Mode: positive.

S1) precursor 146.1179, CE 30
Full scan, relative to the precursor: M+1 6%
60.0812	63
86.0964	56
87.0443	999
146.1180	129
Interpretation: Tentatively Deoxycarnitine, C[N+](C)(C)CCCC(=O)O (C7H16NO2, [M]+). RT 202 s.
Possible structures for C7H16NO2 [M]+ (probability): 0.66 Deoxycarnitine, C[N+](C)(C)CCCC(=O)O; 0.16 Acetylcholine, CC(=O)OCC[N+](C)(C)C; 0.18 something else
Fragment ions: 60.0812 C3H10N+ (C4H6O2 lost); 86.0964 C5H12N+ (C2H4O2 lost); 87.0443 C4H7O2+ (C3H9N lost); 146.1180 precursor

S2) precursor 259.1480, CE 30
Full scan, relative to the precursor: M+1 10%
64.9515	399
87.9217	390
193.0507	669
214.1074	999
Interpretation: Tentative composition C12H21N2O4+. The selected precursor is its M+2 isotope peak. RT 187 s.

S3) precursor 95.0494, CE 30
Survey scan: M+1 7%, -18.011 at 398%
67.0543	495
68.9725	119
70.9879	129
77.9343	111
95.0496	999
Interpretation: Tentative composition C6H7O+. RT 190 s.
Fragment ions: 67.0543 C5H7+ (CO lost); 95.0496 precursor

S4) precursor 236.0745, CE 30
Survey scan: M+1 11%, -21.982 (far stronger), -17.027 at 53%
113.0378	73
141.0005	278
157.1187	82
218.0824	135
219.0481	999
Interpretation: Tentative composition C12H14NO2S+. RT 190 s.
Fragment ions: 141.0005 C6H5O2S+ (C6H9N lost); 219.0481 C12H11O2S+ (NH3 lost)

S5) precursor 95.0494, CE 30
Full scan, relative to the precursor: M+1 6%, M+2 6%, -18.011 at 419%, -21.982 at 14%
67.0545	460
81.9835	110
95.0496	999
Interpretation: Composition C6H7O+; not identified further. A better scan would help confirm this. RT 197 s.
Fragment ions: 67.0545 C5H7+ (CO lost); 95.0496 precursor

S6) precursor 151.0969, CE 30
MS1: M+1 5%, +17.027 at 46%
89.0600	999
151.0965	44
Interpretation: Likely formula C6H14O4 ([M+H]+, ion C6H15O4+). RT 193 s.
Possible structures for C6H14O4 [M+H]+ (probability): 0.41 Triethylene glycol, OCCOCCOCCO; 0.59 something else
Fragment ions: 89.0600 C4H9O2+ (C2H6O2 lost); 151.0965 precursor

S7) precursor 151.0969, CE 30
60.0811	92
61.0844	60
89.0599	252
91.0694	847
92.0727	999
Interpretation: Composition C6H15O4+; not identified further. Some main peaks are unassigned, so the spectrum may be mixed. The spectrum may be mixed. RT 203 s.

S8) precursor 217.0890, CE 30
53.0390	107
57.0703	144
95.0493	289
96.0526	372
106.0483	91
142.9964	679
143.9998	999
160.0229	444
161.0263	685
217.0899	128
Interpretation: Probably not a sample metabolite as such: magnesium adduct ion, MgC4H16N3O4Na+. RT 193 s.

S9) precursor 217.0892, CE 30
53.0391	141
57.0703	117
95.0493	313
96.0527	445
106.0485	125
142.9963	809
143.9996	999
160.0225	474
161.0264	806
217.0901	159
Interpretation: Probably not a sample metabolite as such: magnesium adduct ion, MgC4H16N3O4Na+. RT 196 s.

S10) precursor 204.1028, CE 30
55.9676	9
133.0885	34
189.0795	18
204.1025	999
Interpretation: Tentative composition C12H14NO2+. RT 198 s.
Possible structures for C12H13NO2 [M+H]+ (probability): 0.34 7-(Dimethylamino)-4-methylcoumarin, Cc1cc(=O)oc2cc(N(C)C)ccc12; 0.05 4,6-dimethyl-7-(methylamino)chromen-2-one, CNc1cc2oc(=O)cc(C)c2cc1C; 0.05 7-(dimethylamino)-3-methylchromen-2-one, Cc1cc2ccc(N(C)C)cc2oc1=O; 0.56 something else
Fragment ions: 189.0795 C11H11NO2+•; 204.1025 precursor

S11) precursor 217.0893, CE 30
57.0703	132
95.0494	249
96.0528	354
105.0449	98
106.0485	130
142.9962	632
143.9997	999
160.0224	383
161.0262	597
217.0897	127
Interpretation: Probably not a sample metabolite as such: magnesium adduct ion, MgC4H16N3O4Na+. RT 200 s.

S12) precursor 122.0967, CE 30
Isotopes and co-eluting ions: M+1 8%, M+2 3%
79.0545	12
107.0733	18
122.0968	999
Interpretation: Likely formula C8H11N ([M+H]+, ion C8H12N+). A better scan would help confirm this. RT 198 s.
Possible structures for C8H11N [M+H]+ (probability): 0.33 2,4,6-Trimethylpyridine, Cc1cc(C)nc(C)c1; 0.12 2,4-Dimethylaniline, Cc1ccc(N)c(C)c1; 0.09 3,5-Xylidine, Cc1cc(C)cc(N)c1; 0.46 something else
Fragment ions: 79.0545 C6H7+ (C2H5N lost); 107.0733 C7H9N+•; 122.0968 precursor

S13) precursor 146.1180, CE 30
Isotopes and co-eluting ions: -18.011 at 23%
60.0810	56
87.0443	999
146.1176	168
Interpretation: Likely Acetylcholine, CC(=O)OCC[N+](C)(C)C (C7H16NO2, [M]+). Likely class: Organonitrogen compounds. RT 195 s.
Possible structures for C7H16NO2 [M]+ (probability): 0.81 Acetylcholine, CC(=O)OCC[N+](C)(C)C; 0.19 something else
Fragment ions: 60.0810 C3H10N+ protonated trimethylamine; 87.0443 C4H7O2+ (piece *CCOC(C)=O); 146.1176 precursor

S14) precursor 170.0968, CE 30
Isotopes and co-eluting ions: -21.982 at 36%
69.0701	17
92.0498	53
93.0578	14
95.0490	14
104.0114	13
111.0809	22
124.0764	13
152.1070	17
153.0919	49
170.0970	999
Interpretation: Composition C12H12N+; not identified further. RT 187 s.

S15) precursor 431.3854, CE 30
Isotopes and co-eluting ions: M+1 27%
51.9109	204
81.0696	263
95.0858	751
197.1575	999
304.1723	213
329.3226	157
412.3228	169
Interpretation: Low-mass fragments fit 95.0858 C7H11+, 81.0696 C6H9+. No formula scored well. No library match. RT 186 s.

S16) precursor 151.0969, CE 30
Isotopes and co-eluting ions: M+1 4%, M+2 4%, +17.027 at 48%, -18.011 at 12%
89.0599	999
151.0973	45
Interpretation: Likely Triethylene glycol, OCCOCCOCCO (C6H14O4, [M+H]+). A better scan would help confirm this. RT 189 s.
Possible structures for C6H14O4 [M+H]+ (probability): 0.77 Triethylene glycol, OCCOCCOCCO; 0.23 something else
Fragment ions: 89.0599 C4H9O2+ (piece *CCOCCO); 151.0973 precursor

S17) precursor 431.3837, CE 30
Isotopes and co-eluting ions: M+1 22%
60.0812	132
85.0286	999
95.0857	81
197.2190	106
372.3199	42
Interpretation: Low-mass fragments fit 95.0857 C7H11+, 85.0286 C4H5O2+, 60.0812 C3H10N+. Commonly read as 85.0286 (the acylcarnitine marker), though other structures fit. No formula scored well. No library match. RT 202 s.

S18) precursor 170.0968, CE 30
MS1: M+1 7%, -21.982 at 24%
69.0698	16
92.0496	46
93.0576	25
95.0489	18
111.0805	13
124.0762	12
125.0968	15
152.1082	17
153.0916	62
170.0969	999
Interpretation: Composition C12H12N+; not identified further. RT 192 s.

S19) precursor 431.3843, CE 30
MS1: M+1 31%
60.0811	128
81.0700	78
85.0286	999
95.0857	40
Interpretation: Low-mass fragments fit 85.0286 C4H5O2+, 81.0700 C6H9+, 60.0811 C3H10N+. Commonly read as 85.0286 (the acylcarnitine marker), though other structures fit. Ranked ion formulas (unconfirmed): C24H51N2O4+ (score 0.38, explains 71%). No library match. RT 190 s.

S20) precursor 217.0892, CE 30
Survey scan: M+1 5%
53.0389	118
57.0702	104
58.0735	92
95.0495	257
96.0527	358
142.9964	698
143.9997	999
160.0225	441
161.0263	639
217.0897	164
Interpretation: Probably not a sample metabolite as such: magnesium adduct ion, MgC4H16N3O4Na+. RT 189 s.

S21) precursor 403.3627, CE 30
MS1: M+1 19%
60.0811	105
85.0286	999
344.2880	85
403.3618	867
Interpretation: Low-mass fragments fit 85.0286 C4H5O2+, 60.0811 C3H10N+. Commonly read as 85.0286 (the acylcarnitine marker), though other structures fit. No formula scored well. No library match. RT 202 s.

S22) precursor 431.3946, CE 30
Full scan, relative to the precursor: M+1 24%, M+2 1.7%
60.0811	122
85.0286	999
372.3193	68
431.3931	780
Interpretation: Low-mass fragments fit 85.0286 C4H5O2+, 60.0811 C3H10N+. Commonly read as 85.0286 (the acylcarnitine marker), though other structures fit. No formula scored well. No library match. RT 197 s.

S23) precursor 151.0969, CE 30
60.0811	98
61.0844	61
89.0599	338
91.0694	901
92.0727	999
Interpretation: Composition C6H15O4+; not identified further. Some main peaks are unassigned, so the spectrum may be mixed. The spectrum may be mixed. RT 196 s.

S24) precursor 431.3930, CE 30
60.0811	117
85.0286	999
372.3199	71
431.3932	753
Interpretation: Low-mass fragments fit 85.0286 C4H5O2+, 60.0811 C3H10N+. Commonly read as 85.0286 (the acylcarnitine marker), though other structures fit. No formula scored well. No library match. The spectrum may be mixed. RT 191 s.

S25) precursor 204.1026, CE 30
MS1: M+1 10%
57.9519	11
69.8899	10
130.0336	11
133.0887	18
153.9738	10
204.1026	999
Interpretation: Composition C12H14NO2+; not identified further. RT 201 s.

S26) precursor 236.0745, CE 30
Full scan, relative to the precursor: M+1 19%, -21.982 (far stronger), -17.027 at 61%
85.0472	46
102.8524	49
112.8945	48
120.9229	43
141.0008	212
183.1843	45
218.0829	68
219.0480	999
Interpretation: Likely Diphenylsulfone, O=S(=O)(c1ccccc1)c1ccccc1 (C12H10O2S, [M+NH4]+). RT 193 s.
Possible structures for C12H10O2S [M+NH4]+ (probability): 0.87 Diphenylsulfone, O=S(=O)(c1ccccc1)c1ccccc1; 0.13 something else
Fragment ions: 141.0008 C6H5O2S+ (piece *S(=O)(=O)c1ccccc1); 219.0480 C12H11O2S+ (NH3 lost)

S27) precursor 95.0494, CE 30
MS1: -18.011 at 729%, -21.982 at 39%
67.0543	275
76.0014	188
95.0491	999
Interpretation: Composition C6H7O+; not identified further. A better scan would help confirm this. RT 187 s.
Fragment ions: 67.0543 C5H7+ (CO lost); 95.0491 precursor

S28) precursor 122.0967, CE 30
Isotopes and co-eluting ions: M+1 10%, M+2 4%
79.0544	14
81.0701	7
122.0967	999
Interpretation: Composition C8H12N+; not identified further. A better scan would help confirm this. RT 191 s.
Fragment ions: 79.0544 C6H7+ (C2H5N lost); 81.0701 C6H9+ (C2H3N lost); 122.0967 precursor

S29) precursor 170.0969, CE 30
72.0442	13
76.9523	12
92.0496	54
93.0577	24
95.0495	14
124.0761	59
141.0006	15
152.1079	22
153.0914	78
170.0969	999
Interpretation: Composition C12H12N+; not identified further. RT 197 s.

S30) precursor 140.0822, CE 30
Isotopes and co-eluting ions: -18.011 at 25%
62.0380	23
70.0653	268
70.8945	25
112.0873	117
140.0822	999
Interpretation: Likely formula C6H9N3O ([M+H]+, ion C6H10N3O+). RT 200 s.
Fragment ions: 70.0653 C4H8N+ (C2H2N2O lost); 112.0873 C5H10N3+ (CO lost); 140.0822 precursor

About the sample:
MS platform: Thermo Q Exactive Plus Orbitrap
Run details: method: HILIC, positive mode; run type: pooled QC; material: Jejunum
Title: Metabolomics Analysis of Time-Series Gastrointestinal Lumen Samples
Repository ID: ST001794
